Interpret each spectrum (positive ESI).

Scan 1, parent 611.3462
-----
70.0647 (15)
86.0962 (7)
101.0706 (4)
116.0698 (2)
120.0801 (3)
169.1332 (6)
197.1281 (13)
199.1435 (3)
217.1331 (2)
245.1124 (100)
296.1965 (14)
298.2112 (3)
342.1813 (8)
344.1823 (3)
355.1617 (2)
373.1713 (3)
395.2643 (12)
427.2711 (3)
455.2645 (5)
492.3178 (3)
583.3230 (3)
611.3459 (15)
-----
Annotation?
Small ions: 86.0962 C5H12N+, 70.0647 C4H8N+. No confident formula. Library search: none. Observed at 412 s.

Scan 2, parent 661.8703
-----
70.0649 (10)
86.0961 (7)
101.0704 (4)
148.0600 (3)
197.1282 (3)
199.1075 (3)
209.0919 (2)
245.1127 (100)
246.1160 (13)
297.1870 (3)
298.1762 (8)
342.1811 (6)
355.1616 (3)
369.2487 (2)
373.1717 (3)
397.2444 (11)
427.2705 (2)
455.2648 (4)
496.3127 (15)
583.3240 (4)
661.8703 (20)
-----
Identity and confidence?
Small ions: 86.0961 C5H12N+, 70.0649 C4H8N+. No confident formula. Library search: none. Observed at 412 s.

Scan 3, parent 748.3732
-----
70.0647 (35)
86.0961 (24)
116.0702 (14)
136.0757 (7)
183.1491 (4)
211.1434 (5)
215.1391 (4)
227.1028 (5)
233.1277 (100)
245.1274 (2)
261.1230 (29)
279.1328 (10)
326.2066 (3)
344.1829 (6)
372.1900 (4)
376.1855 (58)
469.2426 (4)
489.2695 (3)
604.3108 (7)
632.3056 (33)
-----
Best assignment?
Likely formula C39H50N6O9 ([M+H]+, ion C39H51N6O9+). The selected precursor is its M+1 isotope peak. Observed at 419 s.

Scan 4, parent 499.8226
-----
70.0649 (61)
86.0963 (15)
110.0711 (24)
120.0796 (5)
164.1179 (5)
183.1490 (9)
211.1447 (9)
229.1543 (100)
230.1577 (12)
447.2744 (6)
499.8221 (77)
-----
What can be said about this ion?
Small ions: 86.0963 C5H12N+, 70.0649 C4H8N+. No confident formula. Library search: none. Observed at 420 s.

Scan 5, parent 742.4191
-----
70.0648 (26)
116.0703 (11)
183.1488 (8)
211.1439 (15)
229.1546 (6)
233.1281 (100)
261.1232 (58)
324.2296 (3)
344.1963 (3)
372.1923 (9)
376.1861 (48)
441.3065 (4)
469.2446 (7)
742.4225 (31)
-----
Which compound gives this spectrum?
Small ions: 116.0703 C5H10NO2+, 70.0648 C4H8N+. No confident formula. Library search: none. Observed at 423 s.

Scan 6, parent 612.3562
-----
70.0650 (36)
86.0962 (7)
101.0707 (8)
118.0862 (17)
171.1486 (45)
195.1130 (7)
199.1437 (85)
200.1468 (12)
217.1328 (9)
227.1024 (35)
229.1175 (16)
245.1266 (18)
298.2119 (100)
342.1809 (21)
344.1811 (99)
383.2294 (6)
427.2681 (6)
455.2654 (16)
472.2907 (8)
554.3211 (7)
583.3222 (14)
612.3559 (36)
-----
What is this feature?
Small ions: 118.0862 C5H12NO2+, 101.0707 C4H9N2O+, 86.0962 C5H12N+, 70.0650 C4H8N+. No confident formula. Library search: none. Observed at 427 s.

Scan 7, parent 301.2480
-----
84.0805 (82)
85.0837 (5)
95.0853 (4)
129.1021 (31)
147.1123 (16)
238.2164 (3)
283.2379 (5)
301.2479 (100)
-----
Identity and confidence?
[M+H]+ of C16H32N2O3; best candidate, uncertain: Lys-C10:0, CCCCCCCCCC(=O)NC(CCCCN)C(=O)O. Observed at 428 s.
Peak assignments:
84.0805 C5H10N+
95.0853 C7H11+
129.1021 C6H13N2O+
147.1123 C6H15N2O2+
283.2379 C16H31N2O2+ (loss of H2O)
301.2479 C16H33N2O3+ precursor
Candidates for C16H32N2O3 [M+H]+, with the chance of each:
64% Lys-C10:0, CCCCCCCCCC(=O)NC(CCCCN)C(=O)O
36% none of these

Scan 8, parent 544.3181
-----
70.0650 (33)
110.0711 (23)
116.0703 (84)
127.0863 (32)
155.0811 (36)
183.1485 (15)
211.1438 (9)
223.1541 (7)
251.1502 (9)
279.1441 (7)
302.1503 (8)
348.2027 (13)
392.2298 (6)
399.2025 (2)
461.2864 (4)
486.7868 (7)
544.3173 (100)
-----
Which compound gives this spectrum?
Small ions: 116.0703 C5H10NO2+, 70.0650 C4H8N+. No confident formula. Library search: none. Observed at 428 s.

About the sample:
Organism: Burkholderia multivorans
Instrument: impact II
Run details: treatment: untreated control; extract: solid-phase extraction; strain: CF1; medium: LB; time: 48 h
Title: Molecular Networking Example Dataset - Burkholderia LB
